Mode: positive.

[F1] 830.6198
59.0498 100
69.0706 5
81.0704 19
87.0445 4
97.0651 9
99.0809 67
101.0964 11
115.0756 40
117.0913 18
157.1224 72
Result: Tentative composition C42H88NO14+. Retention 5.4 min.
Peak formulas, by exact mass: m/z 59.0498 C3H7O+; m/z 69.0706 C5H9+; m/z 81.0704 C6H9+; m/z 87.0445 C4H7O2+; m/z 97.0651 C6H9O+; m/z 99.0809 C6H11O+; m/z 101.0964 C6H13O+; m/z 115.0756 C6H11O2+; m/z 117.0913 C6H13O2+; m/z 157.1224 C9H17O2+

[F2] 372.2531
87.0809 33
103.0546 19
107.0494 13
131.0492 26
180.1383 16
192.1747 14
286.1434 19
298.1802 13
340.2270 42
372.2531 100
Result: Likely formula C23H33NO3 ([M+H]+, ion C23H34NO3+). Class: Carboxylic acids and derivatives. Retention 5.4 min.
Peak formulas, by exact mass: m/z 87.0809 C5H11O+; m/z 103.0546 C8H7+; m/z 107.0494 C7H7O+; m/z 131.0492 C9H7O+; m/z 180.1383 C11H18NO+; m/z 192.1747 C13H22N+; m/z 298.1802 C19H24NO2+ (C4H10O lost); m/z 372.2531 C23H34NO3+ (precursor)

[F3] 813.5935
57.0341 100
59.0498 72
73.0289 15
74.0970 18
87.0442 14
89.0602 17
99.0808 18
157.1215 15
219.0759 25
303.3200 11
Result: Tentative composition C42H85O14+. Class: Organooxygen compounds. Retention 5.4 min.
Candidates, with the chance of each: C=CCOCC(C)OCC(C)OCC(C)OCC(C)OCC(C)OCC(C)O as [2M+H]+ 0.12; CC(O)COC(C)COC(C)COC(C)COC(C)COC(C)COC(C)COC(C)COC(C)COC(C)COC(C)COC(C)COC(C)COC(C)CO as [M+H-H2O]+ 0.11; C=CCOC(C)COC(C)COC(C)COC(C)COC(C)COC(C)COC(C)COC(C)COC(C)COC(C)COC(C)COC(C)COC(C)CO as [M+H]+ (in silico) 0.06; C=CCOCC(C)OCC(C)OCC(C)OCC(C)OCC(C)OCC(C)OCC(C)OCC(C)OCC(C)OCC(C)OCC(C)OCC(C)OCC(C)O as [M+H]+ (in silico) 0.05; something else 0.66
Peak formulas, by exact mass: m/z 57.0341 C3H5O+; m/z 59.0498 C3H7O+; m/z 73.0289 C3H5O2+; m/z 87.0442 C4H7O2+; m/z 89.0602 C4H9O2+; m/z 99.0808 C6H11O+

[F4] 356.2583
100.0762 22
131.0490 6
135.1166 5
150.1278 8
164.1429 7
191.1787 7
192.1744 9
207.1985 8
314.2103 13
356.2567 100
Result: Low-mass fragments fit 150.1278 C10H16N+, 131.0490 C9H7O+, 100.0762 C5H10NO+. Retention 5.4 min.

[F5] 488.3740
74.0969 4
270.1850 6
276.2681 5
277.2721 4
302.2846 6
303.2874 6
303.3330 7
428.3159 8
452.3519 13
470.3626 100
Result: Tentative composition C30H50NO4+. Retention 5.4 min.

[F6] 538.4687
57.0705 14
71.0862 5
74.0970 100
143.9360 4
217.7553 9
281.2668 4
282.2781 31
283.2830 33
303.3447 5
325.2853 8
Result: Low-mass fragments fit 74.0970 C4H12N+, 57.0705 C4H9+. Retention 5.4 min.

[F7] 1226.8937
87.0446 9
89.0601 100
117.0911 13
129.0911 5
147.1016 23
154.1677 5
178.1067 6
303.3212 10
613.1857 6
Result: Low-mass fragments fit 147.1016 C7H15O3+, 129.0911 C7H13O2+, 117.0911 C6H13O2+, 89.0601 C4H9O2+, 87.0446 C4H7O2+. Possible markers: 89.0601 (polyethylene glycol unit). Retention 5.4 min.

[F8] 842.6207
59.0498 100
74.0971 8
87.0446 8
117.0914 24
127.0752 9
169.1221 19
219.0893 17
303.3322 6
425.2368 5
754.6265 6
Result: Low-mass fragments fit 117.0914 C6H13O2+, 87.0446 C4H7O2+, 74.0971 C4H12N+. Retention 5.4 min.

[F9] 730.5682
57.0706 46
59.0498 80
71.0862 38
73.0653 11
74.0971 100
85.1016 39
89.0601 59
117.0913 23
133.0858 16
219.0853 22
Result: Tentative composition C37H80NO12+. Retention 5.5 min.
Peak formulas, by exact mass: m/z 57.0706 C4H9+; m/z 59.0498 C3H7O+; m/z 71.0862 C5H11+; m/z 73.0653 C4H9O+; m/z 85.1016 C6H13+; m/z 89.0601 C4H9O2+; m/z 117.0913 C6H13O2+; m/z 133.0858 C6H13O3+

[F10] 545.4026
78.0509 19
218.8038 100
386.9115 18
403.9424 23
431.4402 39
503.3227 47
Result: Tentative composition C28H58NaO8+. This ion alone may not settle the call. Retention 5.5 min.

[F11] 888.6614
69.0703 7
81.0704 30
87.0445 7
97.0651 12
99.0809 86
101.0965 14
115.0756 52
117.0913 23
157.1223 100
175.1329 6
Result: Low-mass fragments fit 157.1223 C9H17O2+, 117.0913 C6H13O2+, 115.0756 C6H11O2+, 101.0965 C6H13O+, 99.0809 C6H11O+, 97.0651 C6H9O+, 87.0445 C4H7O2+, 81.0704 C6H9+, 69.0703 C5H9+. Retention 5.5 min.

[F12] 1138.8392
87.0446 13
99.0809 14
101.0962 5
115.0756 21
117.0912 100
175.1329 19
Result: [M+NH4]+ of C57H116O20; best candidate, uncertain: CC(O)COC(C)COC(C)COC(C)COC(C)COC(C)COC(C)COC(C)COC(C)COC(C)COC(C)COC(C)COC(C)COC(C)COC(C)COC(C)COC(C)COC(C)COC(C)CO. Retention 5.5 min.
Candidates for C57H116O20 [M+NH4]+, with the chance of each: CC(O)COC(C)COC(C)COC(C)COC(C)COC(C)COC(C)COC(C)COC(C)COC(C)COC(C)COC(C)COC(C)COC(C)COC(C)COC(C)COC(C)COC(C)COC(C)CO 0.61; something else 0.39
Peak formulas, by exact mass: m/z 87.0446 C4H7O2+; m/z 99.0809 C6H11O+; m/z 101.0962 C6H13O+; m/z 115.0756 C6H11O2+; m/z 117.0912 C6H13O2+; m/z 175.1329 C9H19O3+

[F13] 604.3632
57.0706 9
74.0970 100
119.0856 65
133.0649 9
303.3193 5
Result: Tentative formulas, best first: C37H50NO6+ (72% of fragment height). Assuming C37H50NO6+: fragments: 133.0649 C9H9O+, 119.0856 C9H11+, 74.0970 C4H12N+, 57.0706 C4H9+. Retention 5.5 min.

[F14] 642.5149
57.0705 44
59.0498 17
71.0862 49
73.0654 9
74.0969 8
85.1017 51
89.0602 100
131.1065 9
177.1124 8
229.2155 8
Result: Likely formula C33H68O10 ([M+NH4]+, ion C33H72NO10+). Retention 5.5 min.
Candidates for C33H68O10 [M+NH4]+, with the chance of each: CCCCCCCCCCCCOCC(C)OCC(C)OCC(C)OCCOCCOCCOCCOCCOCCO 0.15; CCCCCCCCCCCCCOCC(C)OCC(C)OCCOCCOCCOCCOCCOCCOCCO 0.06; something else 0.79
Peak formulas, by exact mass: m/z 57.0705 C4H9+; m/z 59.0498 C3H7O+; m/z 71.0862 C5H11+; m/z 73.0654 C4H9O+; m/z 85.1017 C6H13+; m/z 89.0602 C4H9O2+; m/z 131.1065 C7H15O2+; m/z 177.1124 C8H17O4+

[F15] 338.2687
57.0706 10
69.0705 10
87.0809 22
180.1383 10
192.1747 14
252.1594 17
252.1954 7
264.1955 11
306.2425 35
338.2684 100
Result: Ion formula C20H36NO3+; adduct and structure open. Retention 5.5 min.
Peak formulas, by exact mass: m/z 57.0706 C4H9+; m/z 69.0705 C5H9+; m/z 87.0809 C5H11O+; m/z 180.1383 C11H18NO+; m/z 192.1747 C13H22N+; m/z 252.1594 C14H22NO3+ (C6H14 lost); m/z 264.1955 C16H26NO2+ (C4H10O lost); m/z 338.2684 C20H36NO3+ (precursor)

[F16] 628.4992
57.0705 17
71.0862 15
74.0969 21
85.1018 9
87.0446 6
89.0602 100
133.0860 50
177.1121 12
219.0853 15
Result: Tentative composition C32H70NO10+. Retention 5.5 min.
Peak formulas, by exact mass: m/z 57.0705 C4H9+; m/z 71.0862 C5H11+; m/z 85.1018 C6H13+; m/z 87.0446 C4H7O2+; m/z 89.0602 C4H9O2+; m/z 133.0860 C6H13O3+; m/z 177.1121 C8H17O4+

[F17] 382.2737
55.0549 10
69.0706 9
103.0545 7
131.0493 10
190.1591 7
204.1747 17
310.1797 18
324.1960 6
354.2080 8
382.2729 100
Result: Ion formula C25H36NO2+; adduct and structure open. Retention 5.5 min.
Peak formulas, by exact mass: m/z 55.0549 C4H7+; m/z 69.0706 C5H9+; m/z 103.0545 C8H7+; m/z 131.0493 C9H7O+; m/z 190.1591 C13H20N+; m/z 204.1747 C14H22N+; m/z 324.1960 C21H26NO2+ (C4H10 lost); m/z 382.2729 C25H36NO2+ (precursor)

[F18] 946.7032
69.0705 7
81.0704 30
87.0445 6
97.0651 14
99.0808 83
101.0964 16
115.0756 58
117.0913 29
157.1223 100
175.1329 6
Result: Tentative composition C48H100NO16+. Retention 5.6 min.
Candidates for C48H96O16 [M+NH4]+, with the chance of each: C=CCOCC(C)OCC(C)OCC(C)OCC(C)OCC(C)OCC(C)OCC(C)OCC(C)OCC(C)OCC(C)OCC(C)OCC(C)OCC(C)OCC(C)OCC(C)O (in silico) 0.10; C=CCOC(C)COC(C)COC(C)COC(C)COC(C)COC(C)COC(C)COC(C)COC(C)COC(C)COC(C)COC(C)COC(C)COC(C)COC(C)CO (in silico) 0.04; something else 0.86
Peak formulas, by exact mass: m/z 69.0705 C5H9+; m/z 81.0704 C6H9+; m/z 87.0445 C4H7O2+; m/z 97.0651 C6H9O+; m/z 99.0808 C6H11O+; m/z 101.0964 C6H13O+; m/z 115.0756 C6H11O2+; m/z 117.0913 C6H13O2+; m/z 157.1223 C9H17O2+; m/z 175.1329 C9H19O3+

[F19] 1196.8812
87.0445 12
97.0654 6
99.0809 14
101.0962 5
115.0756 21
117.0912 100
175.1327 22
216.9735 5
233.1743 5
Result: [M+NH4]+ of C60H122O21; best candidate, uncertain: CC(O)COC(C)COC(C)COC(C)COC(C)COC(C)COC(C)COC(C)COC(C)COC(C)COC(C)COC(C)COC(C)COC(C)COC(C)COC(C)COC(C)COC(C)COC(C)COC(C)CO. Retention 5.6 min.
Candidates for C60H122O21 [M+NH4]+, with the chance of each: CC(O)COC(C)COC(C)COC(C)COC(C)COC(C)COC(C)COC(C)COC(C)COC(C)COC(C)COC(C)COC(C)COC(C)COC(C)COC(C)COC(C)COC(C)COC(C)COC(C)CO 0.65; something else 0.35
Peak formulas, by exact mass: m/z 87.0445 C4H7O2+; m/z 97.0654 C6H9O+; m/z 99.0809 C6H11O+; m/z 101.0962 C6H13O+; m/z 115.0756 C6H11O2+; m/z 117.0912 C6H13O2+; m/z 175.1327 C9H19O3+

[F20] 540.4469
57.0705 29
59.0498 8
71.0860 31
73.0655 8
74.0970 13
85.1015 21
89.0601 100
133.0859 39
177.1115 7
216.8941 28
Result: Tentatively CCCCCCCCCCCCCCOCCOCCOCCOCCOCCOCCOCCO or a related isomer (C28H58O8, [M+NH4]+). Retention 5.6 min.
Candidates for C28H58O8 [M+NH4]+, with the chance of each: CCCCCCCCCCCCCCOCCOCCOCCOCCOCCOCCOCCO 0.29; CCCCCCCCCCCCOCC(C)OCC(C)OCCOCCOCCOCCOCCO 0.17; CCCCCCCCCCCCCOCC(C)OCCOCCOCCOCCOCCOCCO 0.10; something else 0.44
Peak formulas, by exact mass: m/z 57.0705 C4H9+; m/z 59.0498 C3H7O+; m/z 71.0860 C5H11+; m/z 73.0655 C4H9O+; m/z 85.1015 C6H13+

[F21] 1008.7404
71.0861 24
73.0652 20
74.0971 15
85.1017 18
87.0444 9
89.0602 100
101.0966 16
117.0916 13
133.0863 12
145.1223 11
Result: Tentatively CCCCCCCCCCCCCCCCOCCOCCOCCOCCOCCOCCOCCOCCOCCOCCOCCOCCOCCOCCOCCOCCOCCO or a related isomer (C50H102O18, [M+NH4]+). Retention 5.6 min.
Candidates for C50H102O18 [M+NH4]+, with the chance of each: CCCCCCCCCCCCCCCCOCCOCCOCCOCCOCCOCCOCCOCCOCCOCCOCCOCCOCCOCCOCCOCCOCCO 0.40; CCCCCCCCCCCCOCCOCCOCCOCCOCCOCCOCCOCCOCCOCCOCCOCCOCCOCCOCCOCCOCCOCCCC (in silico) 0.03; something else 0.57
Peak formulas, by exact mass: m/z 71.0861 C5H11+; m/z 73.0652 C4H9O+; m/z 85.1017 C6H13+; m/z 87.0444 C4H7O2+; m/z 89.0602 C4H9O2+; m/z 101.0966 C6H13O+; m/z 117.0916 C6H13O2+; m/z 133.0863 C6H13O3+; m/z 145.1223 C8H17O2+

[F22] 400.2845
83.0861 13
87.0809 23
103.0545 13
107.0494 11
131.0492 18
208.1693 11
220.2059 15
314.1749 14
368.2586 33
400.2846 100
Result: Likely formula C25H37NO3 ([M+H]+, ion C25H38NO3+). Retention 5.6 min.
Peak formulas, by exact mass: m/z 83.0861 C6H11+; m/z 87.0809 C5H11O+; m/z 103.0545 C8H7+; m/z 107.0494 C7H7O+; m/z 131.0492 C9H7O+; m/z 208.1693 C13H22NO+; m/z 220.2059 C15H26N+; m/z 368.2586 C24H34NO2+ (CH4O lost); m/z 400.2846 C25H38NO3+ (precursor)

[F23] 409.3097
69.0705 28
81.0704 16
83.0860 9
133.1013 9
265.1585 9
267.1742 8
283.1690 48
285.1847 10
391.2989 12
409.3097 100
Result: Ion formula C28H41O2+; adduct and structure open. Retention 5.6 min.
Peak formulas, by exact mass: m/z 69.0705 C5H9+; m/z 81.0704 C6H9+; m/z 83.0860 C6H11+; m/z 133.1013 C10H13+; m/z 265.1585 C19H21O+; m/z 267.1742 C19H23O+; m/z 409.3097 C28H41O2+ (precursor)

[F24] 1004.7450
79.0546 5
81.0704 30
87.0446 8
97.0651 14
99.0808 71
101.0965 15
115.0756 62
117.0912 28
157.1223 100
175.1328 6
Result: Low-mass fragments fit 157.1223 C9H17O2+, 117.0912 C6H13O2+, 115.0756 C6H11O2+, 101.0965 C6H13O+, 99.0808 C6H11O+, 97.0651 C6H9O+, 87.0446 C4H7O2+, 81.0704 C6H9+, 79.0546 C6H7+. Retention 5.6 min.

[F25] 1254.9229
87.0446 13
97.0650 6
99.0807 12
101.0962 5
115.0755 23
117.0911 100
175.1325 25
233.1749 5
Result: [M+NH4]+ of C63H128O22, probably CC(O)COC(C)COC(C)COC(C)COC(C)COC(C)COC(C)COC(C)COC(C)COC(C)COC(C)COC(C)COC(C)COC(C)COC(C)COC(C)COC(C)COC(C)COC(C)COC(C)COC(C)CO. Retention 5.7 min.
Candidates for C63H128O22 [M+NH4]+, with the chance of each: CC(O)COC(C)COC(C)COC(C)COC(C)COC(C)COC(C)COC(C)COC(C)COC(C)COC(C)COC(C)COC(C)COC(C)COC(C)COC(C)COC(C)COC(C)COC(C)COC(C)COC(C)CO 0.77; something else 0.23
Peak formulas, by exact mass: m/z 87.0446 C4H7O2+; m/z 97.0650 C6H9O+; m/z 99.0807 C6H11O+; m/z 101.0962 C6H13O+; m/z 115.0755 C6H11O2+; m/z 117.0911 C6H13O2+; m/z 175.1325 C9H19O3+; m/z 233.1749 C12H25O4+

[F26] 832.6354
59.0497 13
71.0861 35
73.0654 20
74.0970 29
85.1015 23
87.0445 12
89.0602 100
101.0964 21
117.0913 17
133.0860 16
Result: Tentative composition C42H90NO14+. Retention 5.7 min.
Peak formulas, by exact mass: m/z 59.0497 C3H7O+; m/z 71.0861 C5H11+; m/z 73.0654 C4H9O+; m/z 85.1015 C6H13+; m/z 87.0445 C4H7O2+; m/z 89.0602 C4H9O2+; m/z 101.0964 C6H13O+; m/z 117.0913 C6H13O2+; m/z 133.0860 C6H13O3+

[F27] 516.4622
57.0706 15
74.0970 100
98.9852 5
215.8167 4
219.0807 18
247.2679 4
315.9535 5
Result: Tentative composition C30H62NO5+. Retention 5.7 min.
Candidates, with the chance of each: tridecyl 2-(2-oxo-2-tridecoxyethoxy)acetate, CCCCCCCCCCCCCOC(=O)COCC(=O)OCCCCCCCCCCCCC as [M+NH4]+ 0.10; CC(C)(C)NC1C(OC(C)(C)C)C(OC(C)(C)C)C(OC(C)(C)C)C(OC(C)(C)C)C1OC(C)(C)C as [M+H]+ 0.03; something else 0.87
Peak formulas, by exact mass: m/z 57.0706 C4H9+; m/z 74.0970 C4H12N+

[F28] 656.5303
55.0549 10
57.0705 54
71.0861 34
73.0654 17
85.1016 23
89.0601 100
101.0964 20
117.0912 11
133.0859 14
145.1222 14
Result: Likely CCCCCCCCCCCCCCCCOCCOCCOCCOCCOCCOCCOCCOCCOCCO or a close isomer (C34H70O10, [M+NH4]+). Retention 5.7 min.
Candidates for C34H70O10 [M+NH4]+, with the chance of each: CCCCCCCCCCCCCCCCOCCOCCOCCOCCOCCOCCOCCOCCOCCO 0.70; something else 0.30
Peak formulas, by exact mass: m/z 55.0549 C4H7+; m/z 57.0705 C4H9+; m/z 71.0861 C5H11+; m/z 73.0654 C4H9O+; m/z 85.1016 C6H13+; m/z 101.0964 C6H13O+; m/z 117.0912 C6H13O2+; m/z 145.1222 C8H17O2+

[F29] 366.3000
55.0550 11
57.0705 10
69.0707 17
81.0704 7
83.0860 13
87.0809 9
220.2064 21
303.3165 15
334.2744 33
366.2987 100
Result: Losses from the precursor: CH4O to 334.2744. Low-mass fragments fit 87.0809 C5H11O+, 83.0860 C6H11+, 81.0704 C6H9+, 57.0705 C4H9+. Retention 5.7 min.

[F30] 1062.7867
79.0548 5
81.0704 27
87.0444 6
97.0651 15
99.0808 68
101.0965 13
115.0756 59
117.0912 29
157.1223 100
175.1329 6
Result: Low-mass fragments fit 157.1223 C9H17O2+, 117.0912 C6H13O2+, 115.0756 C6H11O2+, 101.0965 C6H13O+, 99.0808 C6H11O+, 97.0651 C6H9O+, 87.0444 C4H7O2+, 81.0704 C6H9+, 79.0548 C6H7+. Retention 5.7 min.

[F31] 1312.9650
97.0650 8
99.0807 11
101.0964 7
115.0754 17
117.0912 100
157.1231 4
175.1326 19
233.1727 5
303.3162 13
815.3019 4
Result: Likely formula C66H134O23 ([M+NH4]+, ion C66H138NO23+). Retention 5.7 min.
Candidates for C66H134O23 [M+NH4]+, with the chance of each: CC(O)COC(C)COC(C)COC(C)COC(C)COC(C)COC(C)COC(C)COC(C)COC(C)COC(C)COC(C)COC(C)COC(C)COC(C)COC(C)COC(C)COC(C)COC(C)COC(C)COC(C)COC(C)CO 0.46; CCCCOCCOCCOCCOCCOCC(C)OCC(C)OCC(C)OCC(C)OCC(C)OCC(C)OCC(C)OCC(C)OCC(C)OCC(C)OCC(C)OCC(C)OCC(C)OCC(C)OCC(C)OCC(C)OCC(C)OCC(C)O 0.03; something else 0.51
Peak formulas, by exact mass: m/z 97.0650 C6H9O+; m/z 99.0807 C6H11O+; m/z 101.0964 C6H13O+; m/z 115.0754 C6H11O2+; m/z 117.0912 C6H13O2+; m/z 157.1231 C9H17O2+; m/z 175.1326 C9H19O3+

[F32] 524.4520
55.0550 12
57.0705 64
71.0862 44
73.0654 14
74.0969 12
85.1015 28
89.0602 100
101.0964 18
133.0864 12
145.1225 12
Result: Tentatively CCCCCCCCCCCCOCCOCCOCCOCCOCCOCCOCCCC or a related isomer (C28H58O7, [M+NH4]+). Retention 5.7 min.
Candidates for C28H58O7 [M+NH4]+, with the chance of each: CCCCCCCCCCCCOCCOCCOCCOCCOCCOCCOCCCC 0.68; something else 0.32
Peak formulas, by exact mass: m/z 55.0550 C4H7+; m/z 57.0705 C4H9+; m/z 71.0862 C5H11+; m/z 73.0654 C4H9O+; m/z 85.1015 C6H13+; m/z 101.0964 C6H13O+; m/z 145.1225 C8H17O2+

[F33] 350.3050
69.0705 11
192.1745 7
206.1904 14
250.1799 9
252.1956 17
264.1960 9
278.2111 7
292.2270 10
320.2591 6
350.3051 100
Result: Likely formula C22H39NO2 ([M+H]+, ion C22H40NO2+). Retention 5.7 min.
Peak formulas, by exact mass: m/z 69.0705 C5H9+; m/z 192.1745 C13H22N+; m/z 206.1904 C14H24N+; m/z 250.1799 C15H24NO2+; m/z 252.1956 C15H26NO2+ (C7H14 lost); m/z 264.1960 C16H26NO2+ (C6H14 lost); m/z 292.2270 C18H30NO2+ (C4H10 lost); m/z 320.2591 C20H34NO2+ (C2H6 lost); m/z 350.3051 C22H40NO2+ (precursor)

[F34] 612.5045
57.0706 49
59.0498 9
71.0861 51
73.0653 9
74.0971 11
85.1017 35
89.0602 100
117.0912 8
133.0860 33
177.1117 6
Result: Tentatively CCCCCCCCCCCCOCCOCCOCCOCCOCCOCCOCCOCCOCCCC or a related isomer (C32H66O9, [M+NH4]+). Class: Organooxygen compounds. Retention 5.8 min.
Candidates for C32H66O9 [M+NH4]+, with the chance of each: CCCCCCCCCCCCOCCOCCOCCOCCOCCOCCOCCOCCOCCCC 0.66; CCCCCCCCCCCCCCCCOCCOCCOCCOCCOCCOCCOCCOCCO 0.04; something else 0.30
Peak formulas, by exact mass: m/z 57.0706 C4H9+; m/z 59.0498 C3H7O+; m/z 71.0861 C5H11+; m/z 73.0653 C4H9O+; m/z 85.1017 C6H13+; m/z 117.0912 C6H13O2+

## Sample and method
Species: Staphylococcus
MS platform: Q Exactive HF
Preparation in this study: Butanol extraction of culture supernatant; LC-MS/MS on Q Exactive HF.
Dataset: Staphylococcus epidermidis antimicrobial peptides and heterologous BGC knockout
Tags: Antimicrobial Peptides, Non-targeted Metabolomics
MassIVE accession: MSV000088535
